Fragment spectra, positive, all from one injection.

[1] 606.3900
59.0497; 35 [C3H7O+] | 81.0701; 39 [C6H9+] | 83.0857; 36 [C6H11+] | 95.0855; 38 [C7H11+] | 97.1013; 67 [C7H13+] | 107.0855; 39 [C8H11+] | 125.0961; 91 | 189.1120; 66 [C9H17O4+] | 227.1279; 100 [C12H19O4+] | 245.1381; 39 [C12H21O5+]
Call: Ion formula probably C30H56NO11+. Retention 3.7 min.

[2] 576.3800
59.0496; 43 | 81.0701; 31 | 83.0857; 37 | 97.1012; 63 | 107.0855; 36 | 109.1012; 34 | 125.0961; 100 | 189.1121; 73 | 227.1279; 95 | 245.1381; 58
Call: Low-mass fragments fit 109.1012 C8H13+, 107.0855 C8H11+, 97.1012 C7H13+, 83.0857 C6H11+, 81.0701 C6H9+, 59.0496 C3H7O+. Ranked ion formulas (unconfirmed): C33H55NO5P+, score 0.15. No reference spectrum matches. Retention 3.8 min.

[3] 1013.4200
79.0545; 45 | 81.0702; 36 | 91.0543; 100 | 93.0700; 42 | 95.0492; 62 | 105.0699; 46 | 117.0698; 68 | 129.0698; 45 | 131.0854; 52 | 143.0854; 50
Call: Low-mass fragments fit 143.0854 C11H11+, 131.0854 C10H11+, 129.0698 C10H9+, 117.0698 C9H9+, 105.0699 C8H9+, 93.0700 C7H9+, 91.0543 C7H7+, 81.0702 C6H9+, 79.0545 C6H7+. Commonly read as 91.0543 (benzyl or tropylium), though other structures fit. No confident formula. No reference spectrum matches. Retention 3.8 min.

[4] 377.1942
84.0445; 37 | 105.0335; 41 [C7H5O+] | 118.0498; 35 | 121.0283; 44 [C7H5O2+] | 125.0960; 50 | 163.0753; 98 [C10H11O2+] | 179.0702; 97 [C10H11O3+ (C9H19NaO3 lost)] | 201.1483; 100 [C11H21O3+ (C8H9NaO3 lost)] | 217.1433; 44 [C11H21O4+ (C8H9NaO2 lost)] | 343.2480; 36
Call: Ion formula probably C19H30NaO6+. Another ion of the same compound would help confirm this. Retention 3.8 min.

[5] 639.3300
95.0856; 33 [C7H11+] | 97.1014; 32 [C7H13+] | 107.0856; 43 [C8H11+] | 109.0650; 31 [C7H9O+] | 109.1014; 30 [C8H13+] | 121.1012; 31 | 125.0961; 51 | 211.0941; 54 [C9H16NaO4+] | 227.1273; 41 [C12H19O4+] | 639.3347; 100 [C31H52NaO12+ precursor]
Call: Ion formula probably C31H52NaO12+. Retention 3.8 min.

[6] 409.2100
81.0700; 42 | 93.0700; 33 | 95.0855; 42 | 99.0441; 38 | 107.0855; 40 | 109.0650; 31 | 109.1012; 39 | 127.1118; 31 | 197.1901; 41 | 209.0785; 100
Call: Low-mass fragments fit 109.1012 C8H13+, 107.0855 C8H11+, 95.0855 C7H11+, 93.0700 C7H9+, 81.0700 C6H9+. No confident formula. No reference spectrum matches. Retention 3.8 min.

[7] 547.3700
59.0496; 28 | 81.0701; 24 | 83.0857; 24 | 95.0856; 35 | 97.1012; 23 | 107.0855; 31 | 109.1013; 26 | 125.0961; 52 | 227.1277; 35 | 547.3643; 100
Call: Low-mass fragments fit 109.1013 C8H13+, 107.0855 C8H11+, 97.1012 C7H13+, 95.0856 C7H11+, 83.0857 C6H11+, 81.0701 C6H9+, 59.0496 C3H7O+. No confident formula. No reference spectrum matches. Retention 3.8 min.

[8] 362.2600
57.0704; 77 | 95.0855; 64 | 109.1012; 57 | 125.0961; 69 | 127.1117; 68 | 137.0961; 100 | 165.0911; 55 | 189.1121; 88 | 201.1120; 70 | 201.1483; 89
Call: Low-mass fragments fit 109.1012 C8H13+, 95.0855 C7H11+, 57.0704 C4H9+. No confident formula. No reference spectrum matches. Retention 3.8 min.

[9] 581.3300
81.0701; 28 [C6H9+] | 93.0699; 31 [C7H9+] | 95.0855; 34 [C7H11+] | 99.0441; 27 [C5H7O2+] | 107.0856; 41 [C8H11+] | 109.1013; 29 [C8H13+] | 123.0417; 32 [C5H8NaO2+] | 125.0961; 47 | 309.2417; 38 | 581.3276; 100 [C29H50NaO10+ precursor]
Call: Ion formula probably C29H50NaO10+. Another ion of the same compound would help confirm this. Retention 3.8 min.

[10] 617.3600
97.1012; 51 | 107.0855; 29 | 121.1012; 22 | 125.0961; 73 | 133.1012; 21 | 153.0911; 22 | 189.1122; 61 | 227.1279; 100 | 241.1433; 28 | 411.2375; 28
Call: Low-mass fragments fit 133.1012 C10H13+, 107.0855 C8H11+, 97.1012 C7H13+. No confident formula. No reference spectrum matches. Retention 3.8 min.

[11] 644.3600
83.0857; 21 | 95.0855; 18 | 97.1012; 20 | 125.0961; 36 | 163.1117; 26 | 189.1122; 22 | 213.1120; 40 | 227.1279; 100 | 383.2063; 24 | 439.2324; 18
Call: Low-mass fragments fit 97.1012 C7H13+, 95.0855 C7H11+, 83.0857 C6H11+. Ranked ion formulas (unconfirmed): C32H54NO12+, score 0.08. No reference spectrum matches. Retention 3.8 min.

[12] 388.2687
57.0704; 30 [C4H9+] | 59.0496; 93 [C3H7O+] | 81.0701; 31 [C6H9+] | 83.0493; 27 [C5H7O+] | 93.0699; 100 [C7H9+] | 95.0855; 31 [C7H11+] | 111.0805; 32 [C7H11O+] | 123.0804; 48 | 149.0598; 26 [C9H9O2+] | 201.1485; 54 [C11H21O3+ (C9H17NO3 lost)]
Call: Ion C20H38NO6+, likely [M+NH4]+ of C20H34O6; structure open. Retention 3.8 min.

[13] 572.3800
59.0496; 100 [C3H7O+] | 81.0700; 44 [C6H9+] | 95.0855; 53 [C7H11+] | 99.0441; 45 [C5H7O2+] | 107.0856; 71 [C8H11+] | 109.1012; 60 [C8H13+] | 123.0804; 53 | 125.0961; 100 | 143.1068; 53 [C8H15O2+] | 227.1277; 59 [C12H19O4+]
Call: Ion C30H54NO9+, likely [M+NH4]+ of C30H50O9; structure open. A better scan would help confirm this. Retention 3.8 min.

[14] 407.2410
57.0704; 28 [C4H9+] | 97.1012; 19 [C7H13+] | 125.0961; 30 | 127.1118; 22 [C8H15O+] | 189.1122; 22 [C9H17O4+] | 201.1484; 100 [C11H21O3+] | 227.1279; 26 [C12H19O4+ (C9H17NaO2 lost)] | 245.1383; 30 [C12H21O5+ (C9H15NaO lost)] | 371.2426; 18 | 407.2394; 56 [C21H36NaO6+ precursor]
Call: Ion formula probably C21H36NaO6+. Another ion of the same compound would help confirm this. Retention 3.8 min.

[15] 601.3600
59.0496; 24 [C3H7O+] | 81.0701; 20 [C6H9+] | 95.0855; 23 [C7H11+] | 97.1013; 20 [C7H13+] | 101.0598; 100 [C5H9O2+] | 107.0856; 23 [C8H11+] | 109.1012; 21 [C8H13+] | 123.0804; 22 | 125.0961; 41 | 227.1279; 39 [C12H19O4+]
Call: Ion formula probably C31H53O11+. Another ion of the same compound would help confirm this. Retention 3.8 min.

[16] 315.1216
105.0334; 22 [C7H5O+ benzoyl] | 149.0596; 100 [C9H9O2+ (piece *CCOC(=O)c1ccccc1)] | 150.0629; 10
Call: [M+H]+ of C18H18O5, probably Diethylene glycol dibenzoate, O=C(OCCOCCOC(=O)c1ccccc1)c1ccccc1. Retention 3.8 min.
Possible structures for C18H18O5 [M+H]+ (probability): Diethylene glycol dibenzoate, O=C(OCCOCCOC(=O)c1ccccc1)c1ccccc1, p=0.84; other, p=0.16

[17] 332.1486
105.0333; 12 [C7H5O+] | 149.0595; 100 [C9H9O2+ (C9H13NO3 lost)] | 150.0628; 10
Call: Tentatively Diethylene glycol dibenzoate, O=C(OCCOCCOC(=O)c1ccccc1)c1ccccc1 (C18H18O5, [M+NH4]+). Class: Benzene and substituted derivatives. Retention 3.8 min.
Possible structures for C18H18O5 [M+NH4]+ (probability): Diethylene glycol dibenzoate, O=C(OCCOCCOC(=O)c1ccccc1)c1ccccc1, p=0.70; other, p=0.30

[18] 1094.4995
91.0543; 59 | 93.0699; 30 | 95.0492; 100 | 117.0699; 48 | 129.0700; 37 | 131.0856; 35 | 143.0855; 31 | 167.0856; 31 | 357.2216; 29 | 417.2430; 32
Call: Low-mass fragments fit 143.0855 C11H11+, 131.0856 C10H11+, 129.0700 C10H9+, 117.0699 C9H9+, 93.0699 C7H9+, 91.0543 C7H7+. Commonly read as 91.0543 (benzyl or tropylium), though other structures fit. No confident formula. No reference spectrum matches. Retention 3.8 min.

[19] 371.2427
57.0704; 100 [C4H9+] | 83.0856; 23 [C6H11+] | 93.0699; 40 [C7H9+] | 97.1012; 64 [C7H13+] | 109.1012; 22 [C8H13+] | 125.0960; 78 | 127.1117; 45 [C8H15O+] | 189.1120; 48 [C9H17O4+ (C11H18O2 lost)] | 227.1278; 20 [C12H19O4+ (C8H16O2 lost)] | 371.2415; 45 [C20H35O6+ precursor]
Call: Ion formula probably C20H35O6+. Retention 3.8 min.

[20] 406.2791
57.0704; 26 [C4H9+] | 97.1012; 20 [C7H13+] | 125.0961; 32 | 127.1117; 19 [C8H15O+] | 189.1121; 30 [C9H17O4+] | 201.1484; 100 [C11H21O3+] | 202.1518; 12 | 227.1279; 40 | 245.1382; 46 [C12H21O5+ (C8H19NO2 lost)] | 371.2430; 23 [C20H35O6+ (H2O + NH3 lost)]
Call: Ion formula probably C20H40NO7+. Retention 3.8 min.

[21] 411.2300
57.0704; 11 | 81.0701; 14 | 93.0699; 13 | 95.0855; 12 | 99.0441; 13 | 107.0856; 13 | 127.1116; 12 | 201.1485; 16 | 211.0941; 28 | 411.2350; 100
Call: Low-mass fragments fit 107.0856 C8H11+, 95.0855 C7H11+, 93.0699 C7H9+, 81.0701 C6H9+, 57.0704 C4H9+. No confident formula. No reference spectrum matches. Retention 3.8 min.

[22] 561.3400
81.0700; 48 [C6H9+] | 95.0855; 53 [C7H11+] | 97.1012; 57 [C7H13+] | 107.0855; 44 [C8H11+] | 109.1011; 38 [C8H13+] | 125.0961; 96 | 189.1121; 71 [C9H17O4+] | 227.1278; 100 [C12H19O4+] | 245.1375; 45 | 561.3397; 93 [C30H50NaO8+ precursor]
Call: Ion formula probably C30H50NaO8+. Another ion of the same compound would help confirm this. Retention 3.8 min.

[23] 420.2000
105.0335; 9 [C7H5O+ benzoyl] | 141.0182; 13 [C6H5O4+] | 149.0598; 100 [C9H9O2+ (piece *CCOC(=O)c1ccccc1)] | 150.0631; 10 | 159.0289; 10 [C6H7O5+] | 169.0131; 10 [C7H5O5+] | 187.0237; 18 [C7H7O6+] | 215.0185; 7 [C8H7O7+]
Call: [M+NH4]+ of C22H26O7, probably 2-[2-[2-(2-benzoyloxyethoxy)ethoxy]ethoxy]ethyl benzoate, O=C(OCCOCCOCCOCCOC(=O)c1ccccc1)c1ccccc1. Class: Benzene and substituted derivatives. Retention 3.9 min.
Possible structures for C22H26O7 [M+NH4]+ (probability): 2-[2-[2-(2-benzoyloxyethoxy)ethoxy]ethoxy]ethyl benzoate, O=C(OCCOCCOCCOCCOC(=O)c1ccccc1)c1ccccc1, p=0.74; other, p=0.26

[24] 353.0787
67.0546; 66 [C5H7+] | 81.0700; 95 [C6H9+] | 93.0699; 60 [C7H9+] | 95.0855; 88 [C7H11+] | 107.0855; 53 [C8H11+] | 109.1012; 45 [C8H13+] | 121.1011; 52 | 135.1168; 44 [C10H15+] | 243.2106; 42 | 261.2210; 100
Call: Ion formula probably C18H18KO5+. Another ion of the same compound would help confirm this. Retention 3.9 min.

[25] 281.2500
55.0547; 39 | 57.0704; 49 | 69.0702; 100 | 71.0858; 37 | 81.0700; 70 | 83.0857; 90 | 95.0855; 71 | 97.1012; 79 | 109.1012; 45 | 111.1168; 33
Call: Low-mass fragments fit 81.0700 C6H9+, 71.0858 C5H11+, 69.0702 C5H9+, 57.0704 C4H9+, 55.0547 C4H7+. No confident formula. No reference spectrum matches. Retention 3.9 min.

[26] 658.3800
97.1012; 21 [C7H13+] | 125.0961; 29 | 135.1168; 13 [C10H15+] | 163.1118; 23 [C11H15O+] | 189.1121; 24 [C9H17O4+] | 227.1279; 100 [C12H19O4+] | 228.1312; 12 | 397.2223; 23 [C21H33O7+] | 415.2326; 14 [C21H35O8+] | 453.2484; 20 [C24H37O8+]
Call: Ion C33H56NO12+, likely [M+NH4]+ of C33H52O12; structure open. A better scan would help confirm this. Retention 3.9 min.

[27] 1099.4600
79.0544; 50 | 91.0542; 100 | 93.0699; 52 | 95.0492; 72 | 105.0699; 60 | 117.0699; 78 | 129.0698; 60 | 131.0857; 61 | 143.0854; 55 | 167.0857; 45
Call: Low-mass fragments fit 143.0854 C11H11+, 131.0857 C10H11+, 129.0698 C10H9+, 117.0699 C9H9+, 105.0699 C8H9+, 93.0699 C7H9+, 91.0542 C7H7+, 79.0544 C6H7+. Commonly read as 91.0542 (benzyl or tropylium), though other structures fit. No confident formula. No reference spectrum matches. Retention 3.9 min.

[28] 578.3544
83.0856; 15 [C6H11+] | 89.0598; 16 [C4H9O2+] | 97.1012; 34 [C7H13+] | 107.0856; 17 [C8H11+] | 125.0961; 57 | 171.1017; 19 [C9H15O3+] | 189.1121; 66 [C9H17O4+] | 227.1279; 100 [C12H19O4+] | 245.1381; 32 [C12H21O5+] | 397.2216; 15
Call: Ion formula probably C28H52NO11+. Retention 3.9 min.

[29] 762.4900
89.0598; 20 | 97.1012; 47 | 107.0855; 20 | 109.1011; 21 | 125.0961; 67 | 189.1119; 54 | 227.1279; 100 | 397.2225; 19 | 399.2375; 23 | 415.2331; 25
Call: Low-mass fragments fit 109.1011 C8H13+, 107.0855 C8H11+, 97.1012 C7H13+, 89.0598 C4H9O2+. Commonly read as 89.0598 (polyethylene glycol unit), though other structures fit. No confident formula. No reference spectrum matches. Retention 3.9 min.

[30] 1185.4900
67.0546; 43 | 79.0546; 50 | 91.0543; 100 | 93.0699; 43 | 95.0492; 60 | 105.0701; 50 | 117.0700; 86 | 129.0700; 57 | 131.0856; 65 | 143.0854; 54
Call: Low-mass fragments fit 143.0854 C11H11+, 131.0856 C10H11+, 129.0700 C10H9+, 117.0700 C9H9+, 105.0701 C8H9+, 93.0699 C7H9+, 91.0543 C7H7+, 79.0546 C6H7+, 67.0546 C5H7+. Commonly read as 91.0543 (benzyl or tropylium), though other structures fit. No confident formula. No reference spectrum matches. Retention 3.9 min.

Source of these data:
Sample origin: Homo sapiens
Acquired on: Q Exactive
Material: arm skin swab
Time: day 8
Extract: ethanol-water (9:1)
Method: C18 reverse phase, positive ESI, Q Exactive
Keywords: SEED, untargeted metabolomics, fecal
